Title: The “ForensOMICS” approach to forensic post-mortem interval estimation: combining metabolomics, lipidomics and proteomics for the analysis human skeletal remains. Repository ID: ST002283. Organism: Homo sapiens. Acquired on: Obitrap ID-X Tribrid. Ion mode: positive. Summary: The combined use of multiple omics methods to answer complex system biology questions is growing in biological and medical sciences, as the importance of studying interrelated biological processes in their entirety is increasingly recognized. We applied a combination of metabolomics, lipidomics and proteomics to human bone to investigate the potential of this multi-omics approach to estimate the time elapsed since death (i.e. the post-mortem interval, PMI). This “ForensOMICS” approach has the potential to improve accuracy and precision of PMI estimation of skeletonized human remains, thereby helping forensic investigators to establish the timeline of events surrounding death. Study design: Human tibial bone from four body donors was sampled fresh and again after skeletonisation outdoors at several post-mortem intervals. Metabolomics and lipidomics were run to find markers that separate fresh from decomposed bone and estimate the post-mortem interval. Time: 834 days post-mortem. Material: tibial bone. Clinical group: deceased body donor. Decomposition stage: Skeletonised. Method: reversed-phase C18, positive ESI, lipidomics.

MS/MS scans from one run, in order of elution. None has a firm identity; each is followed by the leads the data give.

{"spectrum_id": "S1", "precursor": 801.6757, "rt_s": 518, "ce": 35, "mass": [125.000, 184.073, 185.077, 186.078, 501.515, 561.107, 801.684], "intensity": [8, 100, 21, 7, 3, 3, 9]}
Likely the lipid SM 41:2;O2 (C46H91N2O6P, [M+H]+). What was isolated is the M+2 isotope of that ion.

{"spectrum_id": "S2", "precursor": 614.5483, "rt_s": 520, "ce": 35, "mass": [85.101, 87.044, 89.060, 103.039, 117.091, 131.070, 133.086, 177.112, 221.138, 227.201, 265.164, 271.263, 315.290, 327.202, 371.229, 415.254, 597.458, 614.549], "intensity": [20, 13, 100, 6, 6, 4, 77, 33, 11, 14, 3, 4, 8, 5, 5, 51, 41, 70], "ann": ["C6H13+", "C4H7O2+", "", "C4H7O3+", "C6H13O2+", "C6H11O3+", "", "", "", "C14H27O2+", "", "", "C19H39O3+", "", "", "", "", "C38H73NNaO3+ precursor"]}
A weak lead: Cer 38:2;O2, C38H73NO3, [M+Na]+. Another ion of the same compound would help confirm this. The spectrum may be mixed.

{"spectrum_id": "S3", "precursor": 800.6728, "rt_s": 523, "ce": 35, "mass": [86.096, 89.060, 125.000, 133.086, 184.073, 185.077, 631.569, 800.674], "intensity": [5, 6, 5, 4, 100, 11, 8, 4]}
[M+H]+ of SM 41:2;O2, C46H91N2O6P. What was isolated is the M+1 isotope of that ion. The spectrum may be mixed.

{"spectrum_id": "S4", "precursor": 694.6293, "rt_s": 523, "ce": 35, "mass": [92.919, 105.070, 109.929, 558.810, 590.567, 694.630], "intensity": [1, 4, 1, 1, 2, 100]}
Likely inorganic or metal-containing ion.

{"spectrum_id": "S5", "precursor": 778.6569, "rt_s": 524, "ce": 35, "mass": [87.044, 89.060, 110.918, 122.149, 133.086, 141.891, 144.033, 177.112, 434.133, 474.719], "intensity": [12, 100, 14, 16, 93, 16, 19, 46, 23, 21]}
Low-mass fragments fit 89.060 C4H9O2+, 87.044 C4H7O2+. Formula: undetermined. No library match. The spectrum may be mixed.

{"spectrum_id": "S6", "precursor": 618.5827, "rt_s": 525, "ce": 35, "mass": [81.070, 82.065, 89.060, 95.085, 109.101, 119.938, 141.082, 226.947, 236.237, 250.252, 262.253, 264.268, 280.263, 400.075, 582.560, 583.051, 600.572, 618.583], "intensity": [5, 5, 9, 5, 6, 4, 4, 4, 44, 7, 100, 46, 13, 4, 14, 5, 55, 17], "ann": ["C6H9+", "C5H8N+", "", "C7H11+", "C8H13+", "", "", "", "C16H30N+", "C17H32N+", "C18H32N+", "C18H34N+", "C18H34NO+", "", "C40H72NO+", "", "C40H74NO2+", "C40H76NO3+ precursor"]}
A weak lead: Cer 40:3;O2, C40H75NO3, [M+H]+.

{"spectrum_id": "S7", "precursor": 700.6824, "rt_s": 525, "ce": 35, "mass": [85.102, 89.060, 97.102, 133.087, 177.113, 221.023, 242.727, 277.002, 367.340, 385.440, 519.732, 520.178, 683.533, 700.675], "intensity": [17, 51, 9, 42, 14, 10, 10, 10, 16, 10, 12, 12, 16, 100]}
Low-mass fragments fit 97.102 C7H13+, 89.060 C4H9O2+. Formula: undetermined. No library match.

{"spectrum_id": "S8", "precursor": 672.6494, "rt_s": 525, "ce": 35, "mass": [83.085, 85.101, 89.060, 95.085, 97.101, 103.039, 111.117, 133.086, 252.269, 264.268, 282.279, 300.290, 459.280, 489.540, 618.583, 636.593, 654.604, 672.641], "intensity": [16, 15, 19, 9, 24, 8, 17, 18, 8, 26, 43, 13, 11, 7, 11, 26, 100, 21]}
Low-mass fragments fit 111.117 C8H15+, 103.039 C4H7O3+, 97.101 C7H13+, 95.085 C7H11+, 89.060 C4H9O2+, 85.101 C6H13+, 83.085 C6H11+. Formula: undetermined. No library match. The spectrum may be mixed.

{"spectrum_id": "S9", "precursor": 525.5615, "rt_s": 525, "ce": 35, "mass": [71.085, 83.085, 85.101, 88.012, 89.060, 97.101, 111.117, 122.152, 125.133, 133.086, 175.846, 192.002, 216.806, 275.133], "intensity": [66, 74, 39, 10, 39, 100, 44, 9, 15, 27, 9, 9, 9, 11], "ann": ["C5H11+", "C6H11+", "C6H13+", "", "", "C7H13+", "C8H15+", "", "C9H17+", "", "", "", "", ""]}
Best ion formula, uncertain: C35H73O2+.
Structure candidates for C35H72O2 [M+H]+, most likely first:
OCCCCCCCCCCCCCCCCCCCCCCCCCCCCCCCCCCCO (in silico): 9%
pentatriacontane-1,19-diol, CCCCCCCCCCCCCCCCC(O)CCCCCCCCCCCCCCCCCCO: 7%
CCCCCCCCCCCCCCCCCC(O)CCCCCCCCCCCCCCCCCO (in silico): 3%
something else: 81%

{"spectrum_id": "S10", "precursor": 748.6239, "rt_s": 526, "ce": 35, "mass": [85.101, 87.044, 89.060, 100.969, 104.075, 109.885, 130.105, 133.086, 147.117, 177.112, 184.074, 249.730, 369.353, 523.747, 559.730, 607.567], "intensity": [9, 16, 100, 7, 7, 9, 11, 81, 12, 30, 31, 14, 79, 14, 15, 15], "ann": ["C6H13+", "C4H7O2+", "", "", "", "", "", "", "C11H15+", "", "C5H15NO4P+", "", "C27H45+", "", "", "C39H75O4+"]}
Ion C42H87NO7P+, likely [M+H]+ of C42H86NO7P; structure open. Class: Glycerophospholipids. A better scan would help confirm this. The spectrum may be mixed.

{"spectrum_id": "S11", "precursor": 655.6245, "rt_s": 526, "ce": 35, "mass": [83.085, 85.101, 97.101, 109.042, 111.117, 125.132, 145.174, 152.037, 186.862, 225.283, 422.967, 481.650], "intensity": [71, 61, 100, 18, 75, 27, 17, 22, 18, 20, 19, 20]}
Candidate ion formulas, none certain: C41H83O5+ 0.81. Top candidate: [M+H]+ of C41H82O5. If C41H83O5+: peaks explained: 125.132 C9H17+, 111.117 C8H15+, 97.101 C7H13+, 85.101 C6H13+, 83.085 C6H11+. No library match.

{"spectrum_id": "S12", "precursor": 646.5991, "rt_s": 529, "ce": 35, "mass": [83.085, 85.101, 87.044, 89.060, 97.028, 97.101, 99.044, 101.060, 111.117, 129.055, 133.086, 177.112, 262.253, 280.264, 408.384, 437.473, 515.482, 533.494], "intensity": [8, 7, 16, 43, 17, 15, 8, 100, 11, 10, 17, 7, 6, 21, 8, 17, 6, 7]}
Low-mass fragments fit 129.055 C6H9O3+, 111.117 C8H15+, 101.060 C5H9O2+, 99.044 C5H7O2+, 97.101 C7H13+, 97.028 C5H5O2+, 89.060 C4H9O2+, 87.044 C4H7O2+, 85.101 C6H13+, 83.085 C6H11+. Formula: undetermined. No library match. The spectrum may be mixed.

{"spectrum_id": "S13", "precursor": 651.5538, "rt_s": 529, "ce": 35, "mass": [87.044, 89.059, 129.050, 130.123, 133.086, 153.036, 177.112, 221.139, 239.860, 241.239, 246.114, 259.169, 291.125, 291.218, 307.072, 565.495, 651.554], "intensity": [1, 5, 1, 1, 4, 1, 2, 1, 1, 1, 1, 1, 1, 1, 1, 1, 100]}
Low-mass fragments fit 130.123 C7H16NO+, 89.059 C4H9O2+, 87.044 C4H7O2+. Formula: undetermined. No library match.

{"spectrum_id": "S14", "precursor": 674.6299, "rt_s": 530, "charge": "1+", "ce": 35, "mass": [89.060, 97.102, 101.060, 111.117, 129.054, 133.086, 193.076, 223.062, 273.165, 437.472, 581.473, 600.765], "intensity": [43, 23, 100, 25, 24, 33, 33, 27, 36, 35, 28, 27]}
Low-mass fragments fit 129.054 C6H9O3+, 111.117 C8H15+, 101.060 C5H9O2+, 97.102 C7H13+, 89.060 C4H9O2+. Formula: undetermined. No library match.

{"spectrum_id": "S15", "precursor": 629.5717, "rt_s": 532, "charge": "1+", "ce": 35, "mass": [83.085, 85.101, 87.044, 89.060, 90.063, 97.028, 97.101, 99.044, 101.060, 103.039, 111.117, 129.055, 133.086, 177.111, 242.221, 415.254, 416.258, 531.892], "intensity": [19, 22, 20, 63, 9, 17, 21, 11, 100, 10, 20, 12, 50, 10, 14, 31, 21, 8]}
Low-mass fragments fit 129.055 C6H9O3+, 111.117 C8H15+, 103.039 C4H7O3+, 101.060 C5H9O2+, 99.044 C5H7O2+, 97.101 C7H13+, 97.028 C5H5O2+, 89.060 C4H9O2+, 87.044 C4H7O2+, 85.101 C6H13+, 83.085 C6H11+. Formula: undetermined. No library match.
